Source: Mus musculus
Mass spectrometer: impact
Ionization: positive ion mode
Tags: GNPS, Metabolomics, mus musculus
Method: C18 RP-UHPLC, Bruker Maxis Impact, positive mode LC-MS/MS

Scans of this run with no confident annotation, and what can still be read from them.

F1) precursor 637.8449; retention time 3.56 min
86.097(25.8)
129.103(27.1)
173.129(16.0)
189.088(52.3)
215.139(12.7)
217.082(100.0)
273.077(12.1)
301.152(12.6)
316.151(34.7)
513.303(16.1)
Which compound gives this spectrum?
Small ions: 86.097 C5H12N+. Often a marker: 86.097 (leucine or isoleucine immonium); isomers are possible.

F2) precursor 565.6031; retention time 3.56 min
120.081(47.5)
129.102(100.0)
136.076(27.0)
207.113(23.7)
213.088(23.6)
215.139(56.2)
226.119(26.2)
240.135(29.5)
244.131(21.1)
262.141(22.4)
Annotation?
No confident match or formula.

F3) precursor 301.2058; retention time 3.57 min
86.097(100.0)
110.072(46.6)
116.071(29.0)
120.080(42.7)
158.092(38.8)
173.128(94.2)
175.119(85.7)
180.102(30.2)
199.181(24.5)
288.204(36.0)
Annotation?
Small ions: 86.097 C5H12N+. Often a marker: 86.097 (leucine or isoleucine immonium); isomers are possible.

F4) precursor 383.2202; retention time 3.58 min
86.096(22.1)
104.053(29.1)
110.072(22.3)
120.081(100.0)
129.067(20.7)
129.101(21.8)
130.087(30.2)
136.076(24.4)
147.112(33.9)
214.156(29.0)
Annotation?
Small ions: 130.087 C6H12NO2+, 86.096 C5H12N+. Often a marker: 86.096 (leucine or isoleucine immonium); isomers are possible.

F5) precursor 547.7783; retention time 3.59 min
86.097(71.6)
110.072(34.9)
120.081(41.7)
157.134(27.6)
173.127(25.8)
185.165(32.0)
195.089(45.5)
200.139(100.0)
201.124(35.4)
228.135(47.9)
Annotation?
Small ions: 157.134 C8H17N2O+, 86.097 C5H12N+. Often a marker: 86.097 (leucine or isoleucine immonium); isomers are possible.

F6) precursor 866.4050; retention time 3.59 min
120.082(10.4)
159.091(9.3) C10H11N2+
333.193(21.2)
376.150(8.8)
378.166(13.2)
433.173(8.6)
491.260(14.7)
534.218(9.3)
658.342(10.9)
866.403(100.0) precursor
Identity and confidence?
Best ion formula, uncertain: C41H56N9O12+. Confidence 0.64.

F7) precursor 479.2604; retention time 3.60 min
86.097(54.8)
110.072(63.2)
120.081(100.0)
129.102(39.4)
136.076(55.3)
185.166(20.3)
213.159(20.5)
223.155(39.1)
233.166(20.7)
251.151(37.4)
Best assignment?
Small ions: 86.097 C5H12N+. Often a marker: 86.097 (leucine or isoleucine immonium); isomers are possible.

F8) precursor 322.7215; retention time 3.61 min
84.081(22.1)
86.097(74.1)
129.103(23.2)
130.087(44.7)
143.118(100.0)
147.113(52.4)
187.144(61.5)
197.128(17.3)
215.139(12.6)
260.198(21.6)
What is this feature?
Small ions: 86.097 C5H12N+, 84.081 C5H10N+. Often a marker: 86.097 (leucine or isoleucine immonium), 84.081 (lysine or pipecolate immonium); isomers are possible.

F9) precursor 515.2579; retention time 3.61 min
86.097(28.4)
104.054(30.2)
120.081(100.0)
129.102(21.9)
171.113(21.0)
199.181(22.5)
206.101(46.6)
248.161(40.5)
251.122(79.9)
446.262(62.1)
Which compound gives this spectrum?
Small ions: 86.097 C5H12N+. Often a marker: 86.097 (leucine or isoleucine immonium); isomers are possible.

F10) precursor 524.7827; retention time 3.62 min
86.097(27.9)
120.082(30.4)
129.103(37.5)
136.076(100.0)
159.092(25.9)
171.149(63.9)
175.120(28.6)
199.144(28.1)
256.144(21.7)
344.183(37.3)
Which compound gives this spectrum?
Small ions: 159.092 C10H11N2+, 86.097 C5H12N+. Often a marker: 159.092 (tryptophan immonium), 86.097 (leucine or isoleucine immonium); isomers are possible.

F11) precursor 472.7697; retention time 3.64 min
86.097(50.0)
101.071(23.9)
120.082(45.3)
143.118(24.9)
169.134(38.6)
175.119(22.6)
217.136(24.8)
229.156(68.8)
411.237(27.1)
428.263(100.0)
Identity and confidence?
Small ions: 169.134 C9H17N2O+, 143.118 C7H15N2O+, 101.071 C4H9N2O+, 86.097 C5H12N+. Often a marker: 86.097 (leucine or isoleucine immonium); isomers are possible.

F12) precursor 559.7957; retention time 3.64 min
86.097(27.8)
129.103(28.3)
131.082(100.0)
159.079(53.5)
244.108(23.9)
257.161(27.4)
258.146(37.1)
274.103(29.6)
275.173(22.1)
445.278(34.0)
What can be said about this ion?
Small ions: 131.082 C5H11N2O2+, 86.097 C5H12N+. Often a marker: 86.097 (leucine or isoleucine immonium); isomers are possible.

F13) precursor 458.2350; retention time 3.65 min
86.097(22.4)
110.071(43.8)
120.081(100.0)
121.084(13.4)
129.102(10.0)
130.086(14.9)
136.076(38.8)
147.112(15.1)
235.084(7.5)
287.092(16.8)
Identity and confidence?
Small ions: 110.071 C5H8N3+, 86.097 C5H12N+. Often a marker: 110.071 (histidine immonium), 86.097 (leucine or isoleucine immonium); isomers are possible.

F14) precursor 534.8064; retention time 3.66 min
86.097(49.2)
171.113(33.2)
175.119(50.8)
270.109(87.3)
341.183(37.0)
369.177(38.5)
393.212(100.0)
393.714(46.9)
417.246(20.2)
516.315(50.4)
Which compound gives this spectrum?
Small ions: 86.097 C5H12N+. Often a marker: 86.097 (leucine or isoleucine immonium); isomers are possible.

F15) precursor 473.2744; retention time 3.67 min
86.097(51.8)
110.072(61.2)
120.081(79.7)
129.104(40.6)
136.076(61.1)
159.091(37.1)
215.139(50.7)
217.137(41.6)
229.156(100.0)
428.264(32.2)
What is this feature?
Small ions: 159.091 C10H11N2+, 86.097 C5H12N+. Often a marker: 159.091 (tryptophan immonium), 86.097 (leucine or isoleucine immonium); isomers are possible.

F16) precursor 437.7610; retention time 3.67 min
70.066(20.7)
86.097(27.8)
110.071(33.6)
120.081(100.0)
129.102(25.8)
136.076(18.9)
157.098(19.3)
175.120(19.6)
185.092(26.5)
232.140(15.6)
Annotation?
Small ions: 110.071 C5H8N3+, 86.097 C5H12N+. Often a marker: 110.071 (histidine immonium), 86.097 (leucine or isoleucine immonium); isomers are possible.

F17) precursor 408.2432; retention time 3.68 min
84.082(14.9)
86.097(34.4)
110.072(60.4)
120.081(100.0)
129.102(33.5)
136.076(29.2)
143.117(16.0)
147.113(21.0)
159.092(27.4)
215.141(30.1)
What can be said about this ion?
Small ions: 86.097 C5H12N+, 84.082 C5H10N+. Often a marker: 86.097 (leucine or isoleucine immonium); isomers are possible.

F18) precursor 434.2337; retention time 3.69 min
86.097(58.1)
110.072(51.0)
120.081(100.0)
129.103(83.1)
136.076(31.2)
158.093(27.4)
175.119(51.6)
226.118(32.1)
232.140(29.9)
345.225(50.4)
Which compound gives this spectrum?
Small ions: 86.097 C5H12N+. Often a marker: 86.097 (leucine or isoleucine immonium); isomers are possible.

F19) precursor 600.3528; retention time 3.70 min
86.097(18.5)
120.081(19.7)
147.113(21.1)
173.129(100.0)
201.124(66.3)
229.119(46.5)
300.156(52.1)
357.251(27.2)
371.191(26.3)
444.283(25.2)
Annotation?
Small ions: 86.097 C5H12N+. Often a marker: 86.097 (leucine or isoleucine immonium); isomers are possible.

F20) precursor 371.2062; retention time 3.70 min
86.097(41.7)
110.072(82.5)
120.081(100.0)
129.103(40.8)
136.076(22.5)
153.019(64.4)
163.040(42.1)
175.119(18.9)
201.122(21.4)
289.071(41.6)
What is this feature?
Small ions: 86.097 C5H12N+. Often a marker: 86.097 (leucine or isoleucine immonium); isomers are possible.

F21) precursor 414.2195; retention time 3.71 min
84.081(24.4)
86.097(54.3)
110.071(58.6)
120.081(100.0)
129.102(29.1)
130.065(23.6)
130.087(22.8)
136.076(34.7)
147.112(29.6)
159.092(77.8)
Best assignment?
Small ions: 130.087 C6H12NO2+, 130.065 C9H8N+, 110.071 C5H8N3+, 86.097 C5H12N+, 84.081 C5H10N+. Often a marker: 130.065 (indole methylene), 110.071 (histidine immonium), 86.097 (leucine or isoleucine immonium); isomers are possible.

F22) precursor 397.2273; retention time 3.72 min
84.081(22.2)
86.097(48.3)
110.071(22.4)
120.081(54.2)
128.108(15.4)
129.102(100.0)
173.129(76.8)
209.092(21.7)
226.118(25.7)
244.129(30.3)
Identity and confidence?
Small ions: 128.108 C7H14NO+, 110.071 C5H8N3+, 86.097 C5H12N+, 84.081 C5H10N+. Often a marker: 110.071 (histidine immonium), 86.097 (leucine or isoleucine immonium), 84.081 (lysine or pipecolate immonium); isomers are possible.

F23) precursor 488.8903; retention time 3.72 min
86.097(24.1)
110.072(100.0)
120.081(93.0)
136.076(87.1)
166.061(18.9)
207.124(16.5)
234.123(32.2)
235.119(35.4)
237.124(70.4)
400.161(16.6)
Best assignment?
Small ions: 86.097 C5H12N+. Often a marker: 86.097 (leucine or isoleucine immonium); isomers are possible.

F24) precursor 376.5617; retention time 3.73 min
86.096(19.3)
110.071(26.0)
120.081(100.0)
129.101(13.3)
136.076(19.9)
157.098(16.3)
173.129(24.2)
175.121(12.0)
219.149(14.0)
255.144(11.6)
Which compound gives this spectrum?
Small ions: 110.071 C5H8N3+, 86.096 C5H12N+. Often a marker: 110.071 (histidine immonium), 86.096 (leucine or isoleucine immonium); isomers are possible.

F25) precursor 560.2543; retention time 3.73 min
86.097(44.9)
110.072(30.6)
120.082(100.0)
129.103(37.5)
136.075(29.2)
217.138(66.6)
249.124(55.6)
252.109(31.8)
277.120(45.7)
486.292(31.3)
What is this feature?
Small ions: 86.097 C5H12N+. Often a marker: 86.097 (leucine or isoleucine immonium); isomers are possible.

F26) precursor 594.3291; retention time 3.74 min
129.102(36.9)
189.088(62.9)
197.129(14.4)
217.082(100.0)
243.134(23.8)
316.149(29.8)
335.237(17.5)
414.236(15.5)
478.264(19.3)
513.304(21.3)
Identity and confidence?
No annotation.

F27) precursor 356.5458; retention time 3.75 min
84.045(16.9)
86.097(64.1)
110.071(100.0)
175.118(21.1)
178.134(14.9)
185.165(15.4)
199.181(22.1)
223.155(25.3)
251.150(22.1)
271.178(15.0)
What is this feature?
Small ions: 86.097 C5H12N+, 84.045 C4H6NO+. Often a marker: 86.097 (leucine or isoleucine immonium), 84.045 (glutamate or glutamine fragment); isomers are possible.

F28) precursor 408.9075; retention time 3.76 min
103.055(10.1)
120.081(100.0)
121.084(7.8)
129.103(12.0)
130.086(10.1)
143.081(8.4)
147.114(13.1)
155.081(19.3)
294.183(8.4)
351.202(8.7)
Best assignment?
Small ions: 143.081 C6H11N2O2+, 103.055 C8H7+.

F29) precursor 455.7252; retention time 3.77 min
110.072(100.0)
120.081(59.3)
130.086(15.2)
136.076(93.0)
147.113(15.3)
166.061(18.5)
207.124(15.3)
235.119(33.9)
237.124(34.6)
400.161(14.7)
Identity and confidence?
Unassigned.

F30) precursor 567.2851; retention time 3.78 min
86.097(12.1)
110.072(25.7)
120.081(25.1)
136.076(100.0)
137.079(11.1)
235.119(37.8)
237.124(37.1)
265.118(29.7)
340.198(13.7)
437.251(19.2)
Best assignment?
Small ions: 86.097 C5H12N+.

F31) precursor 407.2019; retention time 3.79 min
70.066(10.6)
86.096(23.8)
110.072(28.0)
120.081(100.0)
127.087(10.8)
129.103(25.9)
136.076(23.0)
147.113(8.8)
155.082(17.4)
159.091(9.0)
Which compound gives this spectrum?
Small ions: 159.091 C10H11N2+, 127.087 C6H11N2O+, 86.096 C5H12N+, 70.066 C4H8N+. Often a marker: 86.096 (leucine or isoleucine immonium); isomers are possible.

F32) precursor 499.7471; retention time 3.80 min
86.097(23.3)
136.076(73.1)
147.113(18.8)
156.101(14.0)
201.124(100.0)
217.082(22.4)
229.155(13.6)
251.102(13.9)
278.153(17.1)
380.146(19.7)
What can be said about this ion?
Small ions: 86.097 C5H12N+. Often a marker: 86.097 (leucine or isoleucine immonium); isomers are possible.

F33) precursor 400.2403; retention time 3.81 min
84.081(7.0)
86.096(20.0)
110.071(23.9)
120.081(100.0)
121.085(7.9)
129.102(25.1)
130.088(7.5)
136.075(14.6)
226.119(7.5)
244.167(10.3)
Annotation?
Small ions: 110.071 C5H8N3+, 86.096 C5H12N+, 84.081 C5H10N+. Often a marker: 110.071 (histidine immonium), 86.096 (leucine or isoleucine immonium); isomers are possible.

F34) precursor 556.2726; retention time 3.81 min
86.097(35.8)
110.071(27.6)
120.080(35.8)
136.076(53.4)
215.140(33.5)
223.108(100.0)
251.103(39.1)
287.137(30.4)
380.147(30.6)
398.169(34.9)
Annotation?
Tentative formulas, best first: C22H42N3O13+, score 0.13. Small ions: 110.071 C5H8N3+, 86.097 C5H12N+. Often a marker: 110.071 (histidine immonium), 86.097 (leucine or isoleucine immonium); isomers are possible.
